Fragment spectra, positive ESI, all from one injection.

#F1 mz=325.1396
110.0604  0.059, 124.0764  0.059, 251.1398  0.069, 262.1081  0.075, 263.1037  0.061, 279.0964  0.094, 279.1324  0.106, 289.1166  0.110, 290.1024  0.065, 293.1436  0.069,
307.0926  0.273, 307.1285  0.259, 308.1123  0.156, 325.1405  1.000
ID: Ion C15H21N2O6+, likely [M+H]+ of C15H20N2O6; structure open. Eluted at 74 s.

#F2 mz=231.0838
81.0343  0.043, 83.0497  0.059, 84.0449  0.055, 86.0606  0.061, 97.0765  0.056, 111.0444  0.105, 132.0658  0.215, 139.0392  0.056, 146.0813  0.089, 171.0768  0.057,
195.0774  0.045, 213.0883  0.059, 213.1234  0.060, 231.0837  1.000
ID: Ion formula probably C8H16NaO6+. Eluted at 50 s.

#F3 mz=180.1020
103.0391  0.017, 107.0734  0.088 [C7H9N+•], 110.0354  0.012, 113.0600  0.012 [C6H9O2+ (loss of C4H5N)], 120.0810  0.023 [C8H10N+ (loss of C2H4O2)], 134.0966  0.013 [C9H12N+ (loss of CH2O2)], 136.0755  0.010 [C8H10NO+ (loss of C2H4O)], 148.0756  0.022 [C9H10NO+ (loss of CH4O)], 150.0773  0.010, 152.0706  0.046 [C8H10NO2+ (loss of C2H4)],
162.0547  0.013, 162.0910  0.028 [C10H12NO+ (loss of H2O)], 174.9849  0.009, 180.1017  1.000 [C10H14NO2+ (precursor)]
ID: Ion C10H14NO2+, likely [M+H]+ of C10H13NO2; structure open. Eluted at 61 s.

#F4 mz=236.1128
84.0450  0.248 [C4H6NO+], 96.0449  0.093 [C5H6NO+], 97.0289  0.078 [C5H5O2+], 98.0605  0.101 [C5H8NO+], 126.0551  0.670 [C6H8NO2+], 138.0550  1.000 [C7H8NO2+ (loss of C2H10O4)], 144.0655  0.353 [C6H10NO3+ (loss of C3H8O3)], 168.0655  0.201 [C8H10NO3+ (loss of CH8O3)], 186.0761  0.236 [C8H12NO4+ (loss of CH6O2)], 204.0867  0.232 [C8H14NO5+ (loss of CH4O)]
ID: Likely Methyl 2-acetamido-2-deoxy-glucopyranoside, COC1OC(CO)C(O)C(O)C1NC(C)=O or a close isomer (C9H17NO6, [M+H]+). Likely class: Organooxygen compounds. Eluted at 51 s.

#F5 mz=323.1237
83.0497  0.057 [C5H7O+], 85.0293  0.079 [C4H5O2+], 87.0445  0.055 [C4H7O2+], 127.0392  0.061 [C6H7O3+], 219.1494  0.072, 259.1065  0.067 [C11H17NO6+•], 261.1236  0.069 [C14H17N2O3+ (loss of CH2O3)], 277.1168  0.088, 287.1015  0.073, 291.0974  0.059,
305.1132  0.264 [C15H17N2O5+ (loss of H2O)], 305.1495  0.136, 306.0986  0.077 [C15H16NO6+ (loss of NH3)], 323.1243  1.000 [C15H19N2O6+ (precursor)]
ID: The ion is C15H19N2O6+. This scan alone may not settle the call. Eluted at 67 s.

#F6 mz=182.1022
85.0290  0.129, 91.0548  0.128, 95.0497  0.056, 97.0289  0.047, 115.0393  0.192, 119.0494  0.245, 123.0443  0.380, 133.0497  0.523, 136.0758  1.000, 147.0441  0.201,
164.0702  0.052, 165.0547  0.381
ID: Ion C6H16NO5+, likely [M+NH4]+ of C6H12O5; structure open. Much of the strong signal is not assigned to this ion. Eluted at 53 s.

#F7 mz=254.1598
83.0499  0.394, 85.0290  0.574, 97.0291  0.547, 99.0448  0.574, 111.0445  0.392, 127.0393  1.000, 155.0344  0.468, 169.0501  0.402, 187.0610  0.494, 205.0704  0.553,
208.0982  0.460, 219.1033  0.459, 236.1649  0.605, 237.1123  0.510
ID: Ion formula probably C10H24NO6+. This spectrum alone may not be enough to confirm it. Eluted at 47 s.

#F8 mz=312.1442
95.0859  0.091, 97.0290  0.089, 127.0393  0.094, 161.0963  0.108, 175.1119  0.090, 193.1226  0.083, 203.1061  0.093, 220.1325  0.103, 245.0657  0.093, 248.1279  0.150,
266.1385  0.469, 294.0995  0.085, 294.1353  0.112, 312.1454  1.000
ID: The ion is C15H22NO6+. Eluted at 57 s.

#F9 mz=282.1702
80.0502  0.028 [C5H6N+], 97.0290  0.064 [C5H5O2+], 127.0393  0.056 [C6H7O3+], 178.0865  0.024 [C10H12NO2+], 187.0605  0.051, 194.1180  0.023 [C11H16NO2+ (loss of C4H8O2)], 197.0441  0.023, 208.1330  0.035 [C12H18NO2+ (loss of C3H6O2)], 222.1483  0.034, 236.1278  0.064,
264.0845  0.036, 264.1227  0.068, 264.1599  0.030 [C15H22NO3+ (loss of H2O)], 282.1704  1.000 [C15H24NO4+ (precursor)]
ID: Ion C15H24NO4+, likely [M+H]+ of C15H23NO4; structure open. Eluted at 42 s.

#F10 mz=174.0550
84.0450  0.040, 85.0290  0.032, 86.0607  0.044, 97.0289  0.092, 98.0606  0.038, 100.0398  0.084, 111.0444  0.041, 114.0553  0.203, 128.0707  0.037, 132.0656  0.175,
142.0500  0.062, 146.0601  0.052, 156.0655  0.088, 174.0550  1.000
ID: Ion C10H8NO2+, likely [M+H]+ of C10H7NO2; structure open. Eluted at 57 s.

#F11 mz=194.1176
121.0889  0.029, 124.0508  0.042, 135.0441  0.052 [C8H7O2+ (loss of C3H9N)], 142.9782  0.023, 148.0752  0.031, 151.0754  0.164 [C9H11O2+ (loss of C2H5N)], 162.0913  0.035 [C10H12NO+ (loss of CH4O)], 163.0751  0.022 [C10H11O2+ (loss of CH5N)], 165.0911  0.120 [C10H13O2+ (loss of CH3N)], 166.0860  0.024 [C9H12NO2+ (loss of C2H4)],
170.9731  0.045, 176.0694  0.031, 176.1066  0.052, 194.1174  1.000 [C11H16NO2+ (precursor)]
ID: The ion is C11H16NO2+. This scan alone may not settle the call. Eluted at 69 s.

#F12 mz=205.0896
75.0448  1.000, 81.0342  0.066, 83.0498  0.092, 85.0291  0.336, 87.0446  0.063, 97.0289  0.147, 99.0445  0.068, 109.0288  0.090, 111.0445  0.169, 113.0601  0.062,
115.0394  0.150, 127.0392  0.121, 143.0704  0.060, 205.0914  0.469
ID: Candidate ion formulas, none certain: C9H17O3S+ (89% of fragment height). Under C9H17O3S+: fragments: 143.0704 C7H11O3+, 127.0392 C6H7O3+, 115.0394 C5H7O3+, 113.0601 C6H9O2+, 111.0445 C6H7O2+, 109.0288 C6H5O2+, 99.0445 C5H7O2+, 97.0289 C5H5O2+, 87.0446 C4H7O2+, 85.0291 C4H5O2+, 83.0498 C5H7O+, 81.0342 C5H5O+, 75.0448 C3H7O2+. Eluted at 62 s.

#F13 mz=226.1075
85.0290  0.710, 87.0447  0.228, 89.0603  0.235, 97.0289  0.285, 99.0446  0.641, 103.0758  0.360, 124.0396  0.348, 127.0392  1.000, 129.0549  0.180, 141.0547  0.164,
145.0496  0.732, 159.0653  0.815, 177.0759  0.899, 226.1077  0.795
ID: Small ions: 141.0547 C7H9O3+, 129.0549 C6H9O3+, 127.0392 C6H7O3+, 124.0396 C6H6NO2+, 103.0758 C5H11O2+, 99.0446 C5H7O2+, 97.0289 C5H5O2+, 89.0603 C4H9O2+, 87.0447 C4H7O2+, 85.0290 C4H5O2+. Commonly read as 89.0603 (polyethylene glycol unit), though other structures fit. Eluted at 62 s.

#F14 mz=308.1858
126.0552  0.010 [C6H8NO2+], 135.0444  0.014 [C8H7O2+], 138.0551  0.013 [C7H8NO2+], 162.1129  0.014 [C7H16NO3+], 178.1591  0.012 [C12H20N+], 202.0863  0.009, 258.0962  0.009, 264.1960  0.009 [C16H26NO2+ (loss of CO2)], 276.1444  0.020, 290.1049  0.013,
290.1414  0.010, 290.1758  0.018 [C17H24NO3+ (loss of H2O)], 291.1335  0.026, 308.1859  1.000 [C17H26NO4+ (precursor)]
ID: Ion C17H26NO4+, likely [M+H]+ of C17H25NO4; structure open. This scan alone may not settle the call. Eluted at 42 s.

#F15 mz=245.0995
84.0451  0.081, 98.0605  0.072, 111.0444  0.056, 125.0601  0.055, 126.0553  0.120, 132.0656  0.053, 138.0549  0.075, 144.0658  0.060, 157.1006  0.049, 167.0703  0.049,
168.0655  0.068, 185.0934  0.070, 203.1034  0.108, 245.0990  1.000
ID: Ion formula probably C9H18NaO6+. Eluted at 55 s.

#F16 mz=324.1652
87.0445  0.305 [C4H7O2+], 98.0605  0.222 [C5H8NO+], 112.0509  0.327, 121.0287  0.387 [C7H5O2+], 126.0553  0.235 [C6H8NO2+], 127.0395  0.187 [C6H7O3+], 130.0864  0.721 [C6H12NO2+], 138.0550  0.204 [C7H8NO2+], 146.0810  0.262 [C6H12NO3+], 160.0969  0.370 [C7H14NO3+],
274.1297  0.306 [C12H20NO6+ (loss of CH6O2)], 292.1390  1.000, 306.1555  0.348 [C13H24NO7+ (loss of H2O)], 307.1267  0.279
ID: Ion C13H26NO8+, likely [M+H]+ of C13H25NO8; structure open. Eluted at 44 s.

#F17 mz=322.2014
128.0711  0.018 [C6H10NO2+], 135.0444  0.033 [C8H7O2+], 139.0742  0.021, 162.1123  0.058 [C7H16NO3+], 192.1750  0.017 [C13H22N+], 195.0655  0.022 [C10H11O4+], 205.0873  0.017 [C12H13O3+], 272.1125  0.031, 276.1623  0.022, 290.1223  0.020,
304.1215  0.037, 305.1400  0.037, 305.1735  0.023, 322.2015  1.000 [C18H28NO4+ (precursor)]
ID: Ion formula probably C18H28NO4+. Eluted at 45 s.

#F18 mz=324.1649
84.0450  0.173 [C4H6NO+], 85.0290  0.142 [C4H5O2+], 87.0445  0.278 [C4H7O2+], 95.0497  0.146 [C6H7O+], 98.0607  0.178 [C5H8NO+], 111.0444  0.167 [C6H7O2+], 127.0394  0.209 [C6H7O3+], 130.0865  0.698 [C6H12NO2+], 146.0814  0.359 [C6H12NO3+], 260.1135  0.133 [C11H18NO6+ (loss of C2H8O2)],
274.1288  0.149 [C12H20NO6+ (loss of CH6O2)], 292.1392  1.000 [C12H22NO7+ (loss of CH4O)], 306.1011  0.226, 307.1289  0.279
ID: Ion formula probably C13H26NO8+. Eluted at 72 s.

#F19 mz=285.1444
109.0287  0.016 [C6H5O2+], 195.1129  0.020 [C10H15N2O2+ (loss of C3H6O3)], 197.0924  0.125 [C9H13N2O3+ (loss of C4H8O2)], 224.1153  0.051 [C11H16N2O3+•], 225.1241  0.069 [C11H17N2O3+ (loss of C2H4O2)], 226.1316  0.034 [C11H18N2O3+•], 239.1033  0.105 [C11H15N2O4+ (loss of C2H6O)], 239.1391  0.064 [C12H19N2O3+ (loss of CH2O2)], 252.1106  0.106 [C12H16N2O4+•], 253.1193  0.018 [C12H17N2O4+ (loss of CH4O)],
267.1001  0.043, 267.1358  0.035 [C13H19N2O4+ (loss of H2O)], 270.1209  0.139, 285.1448  1.000 [C13H21N2O5+ (precursor)]
ID: The ion is C13H21N2O5+. Likely class: Carboxylic acids and derivatives. Eluted at 55 s.

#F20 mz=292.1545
98.0607  0.014 [C5H8NO+], 99.0447  0.014 [C5H7O2+], 111.0446  0.016 [C6H7O2+], 121.0288  0.015 [C7H5O2+], 126.0555  0.020 [C6H8NO2+], 130.0868  0.023 [C6H12NO2+], 232.1341  0.020 [C14H18NO2+ (loss of C2H4O2)], 246.1136  0.016 [C14H16NO3+ (loss of C2H6O)], 246.1500  0.017 [C15H20NO2+ (loss of CH2O2)], 274.1039  0.039,
274.1453  0.029 [C16H20NO3+ (loss of H2O)], 274.1811  0.020, 275.1056  0.013, 292.1552  1.000 [C16H22NO4+ (precursor)]
ID: Ion C16H22NO4+, likely [M+H]+ of C16H21NO4; structure open. Eluted at 42 s.

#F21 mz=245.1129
98.9845  0.020, 137.0708  0.020 [C7H9N2O+], 150.0786  0.016, 157.1013  0.012, 171.1167  0.013, 184.0845  0.013, 185.0944  0.013, 186.0999  0.245, 199.1088  0.031 [C9H15N2O3+ (loss of CH2O2)], 199.1474  0.013,
209.0926  0.043 [C10H13N2O3+ (loss of 2 H2O)], 227.1041  0.027 [C10H15N2O4+ (loss of H2O)], 230.0898  0.145 [C9H14N2O5+•], 245.1132  1.000 [C10H17N2O5+ (precursor)]
ID: Likely Palythine, COC1=C(NCC(=O)O)CC(O)(CO)CC1=N (C10H16N2O5, [M+H]+). Likely class: Carboxylic acids and derivatives. Eluted at 50 s.
Chance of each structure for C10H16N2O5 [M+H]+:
  Palythine, COC1=C(NCC(=O)O)CC(O)(CO)CC1=N: 0.77
  something else: 0.23

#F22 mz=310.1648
95.0860  0.225 [C7H11+], 97.0290  0.206 [C5H5O2+], 126.0553  0.180 [C6H8NO2+], 133.1012  0.208, 161.0963  0.255 [C11H13O+], 193.1227  0.266 [C12H17O2+], 203.1064  0.232 [C13H15O2+], 220.1319  0.183, 245.0641  0.226, 248.1285  0.346 [C14H18NO3+ (loss of C2H6O2)],
266.1388  1.000 [C14H20NO4+ (loss of C2H4O)], 294.0994  0.240, 294.1362  0.258, 295.1281  0.207
ID: Ion formula probably C16H24NO5+. This scan alone may not settle the call. Eluted at 64 s.

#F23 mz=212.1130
85.0290  1.000 [C4H5O2+], 91.0395  0.408 [C3H7O3+], 97.0289  0.308 [C5H5O2+], 99.0446  0.078 [C5H7O2+], 109.0288  0.045 [C6H5O2+], 127.0392  0.483 [C6H7O3+ (loss of CH11NO3)], 145.0496  0.598 [C6H9O4+ (loss of CH9NO2)], 163.0601  0.446 [C6H11O5+ (loss of CH7NO)]
ID: [M+NH4]+ of C7H14O6; a weak lead is Methyl beta-galactoside, COC1OC(CO)C(O)C(O)C1O or something close to it. Likely class: Organooxygen compounds. Eluted at 44 s.
Chance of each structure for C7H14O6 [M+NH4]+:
  Methyl beta-galactoside, COC1OC(CO)C(O)C(O)C1O: 0.51
  1-(5-hydroxy-4-methoxy-1,3-dioxan-2-yl)ethane-1,2-diol, COC1OC(C(O)CO)OCC1O: 0.11
  something else: 0.38

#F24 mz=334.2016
110.0605  0.008 [C6H8NO+], 111.0444  0.009 [C6H7O2+], 120.0815  0.008 [C8H10N+], 160.0968  0.009 [C7H14NO3+], 164.1439  0.008 [C11H18N+], 176.1430  0.023 [C12H18N+], 207.0651  0.008 [C11H11O4+], 253.0712  0.010, 281.0662  0.008, 281.1021  0.008,
316.1220  0.009, 316.1559  0.013, 316.1927  0.018 [C19H26NO3+ (loss of H2O)], 334.2014  1.000 [C19H28NO4+ (precursor)]
ID: Ion formula probably C19H28NO4+. Eluted at 42 s.
Chance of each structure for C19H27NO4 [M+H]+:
  CCOC(=O)N1CCC2(O)CCCCC2C1c1ccccc1OC: 0.04
  Drotebanol, COc1ccc2c(c1OC)C13CCN(C)C(C2)C1(O)CCC(O)C3: 0.03
  CCOC(=O)N1CCC2(O)CCCCC2C1c1ccc(OC)cc1: 0.03
  something else: 0.90

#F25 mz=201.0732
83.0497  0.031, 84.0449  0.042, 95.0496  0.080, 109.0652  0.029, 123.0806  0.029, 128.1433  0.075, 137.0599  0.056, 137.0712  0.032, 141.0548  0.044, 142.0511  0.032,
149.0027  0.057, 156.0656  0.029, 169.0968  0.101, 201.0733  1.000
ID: Small ions: 156.0656 C7H10NO3+, 137.0712 C7H9N2O+, 84.0449 C4H6NO+. Commonly read as 84.0449 (glutamate or glutamine fragment), though other structures fit. Eluted at 65 s.

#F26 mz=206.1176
86.0606  0.041 [C4H8NO+], 88.0762  0.061 [C4H10NO+], 97.0289  0.067 [C5H5O2+], 98.0606  0.061 [C5H8NO+], 99.0445  0.093 [C5H7O2+], 111.0443  0.036 [C6H7O2+ (loss of C6H9N)], 112.0761  0.048 [C6H10NO+ (loss of C6H6O)], 113.0600  0.037 [C6H9O2+ (loss of C6H7N)], 114.0553  0.212 [C5H8NO2+ (loss of C7H8)], 118.0865  0.184 [C5H12NO2+ (loss of C7H4)],
156.0655  0.254, 174.0765  0.044, 174.1126  0.107, 206.1181  1.000 [C12H16NO2+ (precursor)]
ID: Ion formula probably C12H16NO2+. Eluted at 63 s.

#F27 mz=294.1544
83.0498  0.339 [C5H7O+], 110.0608  0.218 [C6H8NO+], 111.0445  0.331 [C6H7O2+], 126.0552  0.198 [C6H8NO2+], 128.0708  0.235 [C6H10NO2+], 129.0551  0.195 [C6H9O3+], 134.0811  0.209 [C5H12NO3+], 138.0552  0.522 [C7H8NO2+], 144.0656  0.367 [C6H10NO3+], 196.0604  0.255 [C9H10NO4+ (loss of C3H14O3)],
244.1180  0.373 [C11H18NO5+ (loss of CH6O2)], 262.1281  1.000, 276.1234  0.257, 277.1188  0.208
ID: Ion C12H24NO7+, likely [M+H]+ of C12H23NO7; structure open. Likely class: Organooxygen compounds. Eluted at 70 s.

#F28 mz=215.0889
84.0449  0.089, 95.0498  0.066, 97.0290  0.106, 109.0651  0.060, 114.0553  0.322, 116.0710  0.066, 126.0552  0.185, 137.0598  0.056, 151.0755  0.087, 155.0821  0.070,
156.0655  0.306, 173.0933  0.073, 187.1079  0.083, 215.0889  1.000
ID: Ion formula probably C8H16NaO5+. This scan alone may not settle the call. Eluted at 62 s.

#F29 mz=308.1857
83.0497  0.052 [C5H7O+], 85.0290  0.032 [C4H5O2+], 110.0605  0.022 [C6H8NO+], 111.0445  0.064 [C6H7O2+], 123.1047  0.044, 128.0708  0.028 [C6H10NO2+], 129.0547  0.042 [C6H9O3+], 138.0549  0.027 [C7H8NO2+], 146.0811  0.025 [C6H12NO3+], 148.0973  0.032 [C6H14NO3+],
276.1445  0.044, 290.1054  0.035, 291.1337  0.037, 308.1862  1.000 [C17H26NO4+ (precursor)]
ID: Ion formula probably C17H26NO4+. This scan alone may not settle the call. Eluted at 71 s.

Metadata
Source given for the study: environmental samples
MS platform: Q Exactive
Preparation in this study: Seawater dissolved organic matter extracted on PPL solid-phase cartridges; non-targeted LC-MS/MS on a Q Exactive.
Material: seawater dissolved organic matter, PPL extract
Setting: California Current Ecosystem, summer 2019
Extract: PPL solid-phase extraction
Title: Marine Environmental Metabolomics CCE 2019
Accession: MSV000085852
